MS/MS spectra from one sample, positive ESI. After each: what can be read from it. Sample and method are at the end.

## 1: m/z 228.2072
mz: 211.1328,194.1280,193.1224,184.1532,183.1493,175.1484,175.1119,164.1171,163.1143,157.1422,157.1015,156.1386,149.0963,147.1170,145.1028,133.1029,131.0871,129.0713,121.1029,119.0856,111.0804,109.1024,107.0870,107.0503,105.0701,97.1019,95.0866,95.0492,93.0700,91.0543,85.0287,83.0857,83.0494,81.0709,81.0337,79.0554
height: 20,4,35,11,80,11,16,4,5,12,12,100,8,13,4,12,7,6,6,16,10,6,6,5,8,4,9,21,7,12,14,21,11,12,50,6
Best ion formula, uncertain: C12H26N3O+. A better scan would help confirm this. Confidence 0.84. tR 173 s.
Peak formulas, by exact mass: m/z 81.0337 C5H5O+; m/z 83.0494 C5H7O+; m/z 83.0857 C6H11+; m/z 91.0543 C7H7+; m/z 93.0700 C7H9+; m/z 95.0492 C6H7O+; m/z 105.0701 C8H9+; m/z 111.0804 C7H11O+; m/z 119.0856 C9H11+; m/z 156.1386 C9H18NO+; m/z 183.1493 C10H19N2O+

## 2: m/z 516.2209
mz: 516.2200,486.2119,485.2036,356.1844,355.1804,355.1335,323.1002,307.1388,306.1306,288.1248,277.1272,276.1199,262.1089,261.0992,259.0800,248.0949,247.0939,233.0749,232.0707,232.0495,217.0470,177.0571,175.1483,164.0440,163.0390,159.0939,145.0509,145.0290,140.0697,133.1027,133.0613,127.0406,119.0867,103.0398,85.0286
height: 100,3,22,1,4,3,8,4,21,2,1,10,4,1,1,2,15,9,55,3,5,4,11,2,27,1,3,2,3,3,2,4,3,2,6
C25H35NNaO9+; most likely C25H35NO9 as [M+Na]+. No structure assigned. Confidence 0.79. tR 167 s.
Possible structures for C25H35NO9 [M+Na]+ (probability): COc1cc(C(NCCO)C(CO)Oc2c(OC)cc(C=CCO)cc2OC)cc(OC)c1OC 0.49; not listed 0.51
Peak formulas, by exact mass: m/z 85.0286 C4H5O2+; m/z 103.0398 C4H7O3+; m/z 140.0697 C7H10NO2+; m/z 163.0390 C9H7O3+; m/z 175.1483 C13H19+; m/z 217.0470 C10H10NaO4+; m/z 232.0707 C11H13NaO4+•; m/z 247.0939 C12H16NaO4+; m/z 276.1199 C13H19NNaO4+; m/z 306.1306 C14H21NNaO5+; m/z 307.1388 C13H23O8+; m/z 323.1002 C15H17NO7+•; m/z 485.2036 C24H32NNaO8+•; m/z 486.2119 C24H33NNaO8+; m/z 516.2200 C25H35NNaO9+ (precursor)

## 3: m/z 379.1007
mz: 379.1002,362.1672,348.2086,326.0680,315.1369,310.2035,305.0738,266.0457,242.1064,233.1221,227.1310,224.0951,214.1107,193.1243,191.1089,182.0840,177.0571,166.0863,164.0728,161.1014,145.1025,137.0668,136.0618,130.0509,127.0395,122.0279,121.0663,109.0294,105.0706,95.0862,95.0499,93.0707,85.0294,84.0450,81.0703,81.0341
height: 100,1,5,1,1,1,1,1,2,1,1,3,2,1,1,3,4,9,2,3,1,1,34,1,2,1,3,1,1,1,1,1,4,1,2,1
Best ion formula, uncertain: C16H20NaO9+. Another ion of the same compound would help confirm this. tR 166 s.

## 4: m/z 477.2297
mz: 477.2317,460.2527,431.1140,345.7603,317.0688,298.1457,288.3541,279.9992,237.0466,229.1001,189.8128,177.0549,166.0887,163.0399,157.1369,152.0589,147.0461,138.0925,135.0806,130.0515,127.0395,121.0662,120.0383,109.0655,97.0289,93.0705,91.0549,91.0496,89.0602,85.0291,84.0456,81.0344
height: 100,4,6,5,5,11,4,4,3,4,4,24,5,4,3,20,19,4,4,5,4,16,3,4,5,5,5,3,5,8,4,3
Best ion formula, uncertain: C20H38NaO11+. Another ion of the same compound would help confirm this. tR 177 s.

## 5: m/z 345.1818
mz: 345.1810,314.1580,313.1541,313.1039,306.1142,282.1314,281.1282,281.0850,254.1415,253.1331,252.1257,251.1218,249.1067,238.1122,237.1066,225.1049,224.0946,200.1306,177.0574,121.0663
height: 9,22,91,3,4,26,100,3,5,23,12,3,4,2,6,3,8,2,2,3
C19H25N2O4+; most likely C19H24N2O4 as [M+H]+. No structure assigned. Confidence 0.86. tR 177 s.
Peak formulas, by exact mass: m/z 252.1257 C16H16N2O+•; m/z 253.1331 C16H17N2O+; m/z 281.1282 C17H17N2O2+; m/z 313.1541 C18H21N2O3+; m/z 345.1810 C19H25N2O4+ (precursor)

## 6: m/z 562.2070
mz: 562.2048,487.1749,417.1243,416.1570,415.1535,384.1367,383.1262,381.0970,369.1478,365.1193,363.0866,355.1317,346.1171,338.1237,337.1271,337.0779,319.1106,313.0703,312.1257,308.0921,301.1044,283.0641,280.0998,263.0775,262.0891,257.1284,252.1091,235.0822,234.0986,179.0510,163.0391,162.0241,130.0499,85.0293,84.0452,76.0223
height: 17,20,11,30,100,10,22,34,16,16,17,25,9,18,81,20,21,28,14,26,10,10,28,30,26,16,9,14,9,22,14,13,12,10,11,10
Losses from the precursor: C2H5NO2 to 487.1749. By mass alone: 130.0499 C5H8NO3+, 85.0293 C4H5O2+, 84.0452 C4H6NO+. tR 171 s.

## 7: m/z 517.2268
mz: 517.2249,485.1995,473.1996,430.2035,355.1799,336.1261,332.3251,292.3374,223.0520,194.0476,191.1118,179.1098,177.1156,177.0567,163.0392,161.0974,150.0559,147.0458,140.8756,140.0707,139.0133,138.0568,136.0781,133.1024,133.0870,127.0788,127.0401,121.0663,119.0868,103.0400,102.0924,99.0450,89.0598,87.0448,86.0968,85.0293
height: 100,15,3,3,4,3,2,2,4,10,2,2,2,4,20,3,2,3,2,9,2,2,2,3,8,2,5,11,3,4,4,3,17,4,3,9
Losses from the precursor: CH4O to 485.1995. By mass alone: 140.0707 C7H10NO2+, 139.0133 C5H3N2O3+, 89.0598 C4H9O2+, 87.0448 C4H7O2+, 86.0968 C5H12N+, 85.0293 C4H5O2+. Possible markers: 89.0598 (polyethylene glycol unit). tR 176 s.

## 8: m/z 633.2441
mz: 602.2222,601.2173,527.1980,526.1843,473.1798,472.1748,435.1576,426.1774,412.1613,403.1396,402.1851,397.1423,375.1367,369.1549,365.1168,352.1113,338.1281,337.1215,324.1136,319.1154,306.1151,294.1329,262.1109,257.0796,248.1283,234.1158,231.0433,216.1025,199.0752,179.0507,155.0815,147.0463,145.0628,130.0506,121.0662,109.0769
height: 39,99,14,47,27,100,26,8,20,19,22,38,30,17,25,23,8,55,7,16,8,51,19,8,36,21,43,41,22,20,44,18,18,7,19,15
Losses from the precursor: CH4O to 601.2173. By mass alone: 130.0506 C5H8NO3+. Formula candidates: C26H41N4O12S+ (score 0.15, explains 100%); C34H37N2O10+ (score 0.09, explains 95%). tR 172 s.

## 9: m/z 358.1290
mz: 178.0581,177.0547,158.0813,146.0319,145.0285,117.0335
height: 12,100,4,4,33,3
Best ion formula, uncertain: C19H20NO6+. Confidence 0.83. tR 169 s.
Peak formulas, by exact mass: m/z 145.0285 C9H5O2+; m/z 158.0813 C7H12NO3+; m/z 177.0547 C10H9O3+

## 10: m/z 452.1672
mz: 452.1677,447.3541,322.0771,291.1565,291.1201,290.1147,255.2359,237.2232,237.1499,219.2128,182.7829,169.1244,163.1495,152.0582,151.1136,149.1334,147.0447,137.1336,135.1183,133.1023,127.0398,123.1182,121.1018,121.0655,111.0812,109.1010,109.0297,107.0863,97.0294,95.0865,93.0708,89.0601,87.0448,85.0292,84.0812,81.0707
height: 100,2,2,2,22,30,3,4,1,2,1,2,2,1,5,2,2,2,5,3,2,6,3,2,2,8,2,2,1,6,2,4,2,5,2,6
Best ion formula, uncertain: C23H27NNaO7+. Another ion of the same compound would help confirm this. Confidence 0.88. tR 171 s.
Peak formulas, by exact mass: m/z 81.0707 C6H9+; m/z 84.0812 C5H10N+; m/z 85.0292 C4H5O2+; m/z 87.0448 C4H7O2+; m/z 89.0601 C4H9O2+; m/z 93.0708 C7H9+; m/z 95.0865 C7H11+; m/z 107.0863 C8H11+; m/z 109.1010 C8H13+; m/z 111.0812 C7H11O+; m/z 121.0655 C8H9O+; m/z 127.0398 C6H7O3+; m/z 147.0447 C9H7O2+; m/z 149.1334 C11H17+; m/z 290.1147 C17H17NNaO2+; m/z 291.1201 C14H20NaO5+; m/z 452.1677 C23H27NNaO7+ (precursor)

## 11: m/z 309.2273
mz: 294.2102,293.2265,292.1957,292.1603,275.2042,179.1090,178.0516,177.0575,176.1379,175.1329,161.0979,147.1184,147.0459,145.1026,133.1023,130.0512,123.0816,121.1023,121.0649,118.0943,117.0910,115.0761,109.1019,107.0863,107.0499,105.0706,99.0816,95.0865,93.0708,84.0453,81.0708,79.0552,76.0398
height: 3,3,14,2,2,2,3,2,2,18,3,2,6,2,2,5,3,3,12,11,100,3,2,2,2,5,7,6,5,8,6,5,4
[M+H]+ of C15H32O6; a weak lead is PPG (5), CC(O)COC(C)COC(C)COC(C)COC(C)CO or something close to it. Class: Organooxygen compounds. Confidence 0.51. tR 168 s.
Possible structures for C15H32O6 [M+H]+ (probability): PPG (5), CC(O)COC(C)COC(C)COC(C)COC(C)CO 0.23; OCCCOCCCOCCCOCCCOCCCO 0.09; CC(O)COCC(C)OC(C)COCC(C)OC(C)CO 0.03; not listed 0.65
Peak formulas, by exact mass: m/z 79.0552 C6H7+; m/z 81.0708 C6H9+; m/z 93.0708 C7H9+; m/z 95.0865 C7H11+; m/z 105.0706 C8H9+; m/z 117.0910 C6H13O2+; m/z 121.0649 C8H9O+; m/z 175.1329 C9H19O3+

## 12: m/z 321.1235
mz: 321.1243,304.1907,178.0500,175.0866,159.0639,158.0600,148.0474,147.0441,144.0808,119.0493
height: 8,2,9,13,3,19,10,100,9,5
C19H17N2O3+; most likely C19H16N2O3 as [M+H]+. No structure assigned. Confidence 0.81. tR 168 s.
Peak formulas, by exact mass: m/z 119.0493 C8H7O+; m/z 144.0808 C10H10N+; m/z 147.0441 C9H7O2+; m/z 158.0600 C10H8NO+; m/z 175.0866 C10H11N2O+; m/z 178.0500 C9H8NO3+; m/z 321.1243 C19H17N2O3+ (precursor)

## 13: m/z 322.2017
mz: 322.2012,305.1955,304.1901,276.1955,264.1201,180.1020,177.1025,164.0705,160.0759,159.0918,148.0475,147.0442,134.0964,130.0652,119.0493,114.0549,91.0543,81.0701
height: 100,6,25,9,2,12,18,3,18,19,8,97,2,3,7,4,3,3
Composition C18H28NO4+; not identified further. A better scan would help confirm this. Confidence 0.97. tR 176 s.
Peak formulas, by exact mass: m/z 114.0549 C5H8NO2+; m/z 119.0493 C8H7O+; m/z 147.0442 C9H7O2+; m/z 160.0759 C10H10NO+; m/z 180.1020 C10H14NO2+; m/z 276.1955 C17H26NO2+; m/z 304.1901 C18H26NO3+; m/z 322.2012 C18H28NO4+ (precursor)

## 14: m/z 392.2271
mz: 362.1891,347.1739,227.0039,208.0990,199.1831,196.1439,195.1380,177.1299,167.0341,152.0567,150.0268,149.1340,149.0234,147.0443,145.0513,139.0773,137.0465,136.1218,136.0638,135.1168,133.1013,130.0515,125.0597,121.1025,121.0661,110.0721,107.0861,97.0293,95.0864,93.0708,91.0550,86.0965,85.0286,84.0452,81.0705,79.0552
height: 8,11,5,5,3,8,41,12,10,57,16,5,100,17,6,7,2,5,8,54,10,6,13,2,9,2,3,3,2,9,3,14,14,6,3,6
By mass alone: 135.1168 C10H15+, 133.1013 C10H13+, 86.0965 C5H12N+, 85.0286 C4H5O2+, 84.0452 C4H6NO+. tR 170 s.

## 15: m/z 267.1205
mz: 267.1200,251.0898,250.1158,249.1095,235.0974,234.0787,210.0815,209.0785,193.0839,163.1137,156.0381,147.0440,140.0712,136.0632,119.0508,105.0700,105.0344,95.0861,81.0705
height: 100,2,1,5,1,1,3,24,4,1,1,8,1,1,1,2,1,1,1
Best ion formula, uncertain: C12H20NaO5+. Confidence 0.89. tR 169 s.
Peak formulas, by exact mass: m/z 105.0344 C7H5O+; m/z 105.0700 C8H9+; m/z 147.0440 C9H7O2+; m/z 193.0839 C9H14NaO3+; m/z 209.0785 C9H14NaO4+; m/z 249.1095 C12H18NaO4+; m/z 251.0898 C11H16NaO5+; m/z 267.1200 C12H20NaO5+ (precursor)

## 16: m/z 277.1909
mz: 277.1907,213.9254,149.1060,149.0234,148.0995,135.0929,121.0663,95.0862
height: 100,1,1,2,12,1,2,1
Best ion formula, uncertain: C16H25N2O2+. Confidence 0.73. tR 171 s.
Possible structures for C16H24N2O2 [M+H]+ (probability): CN1CCN(CCCC(C)(C)C(=O)O)c2ccccc21 0.12; not listed 0.88
Peak formulas, by exact mass: m/z 95.0862 C7H11+; m/z 148.0995 C9H12N2+•; m/z 277.1907 C16H25N2O2+ (precursor)

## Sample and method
Sample origin: Zea mays with Bacillus subtilis
Instrument: Q-Exactive
Preparation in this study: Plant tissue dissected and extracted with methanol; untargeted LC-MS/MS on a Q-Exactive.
Material: corn plant tissue
Treatment: Bacillus subtilis inoculation
Extract: methanol
Project: Corn-Bacillus Interaction V
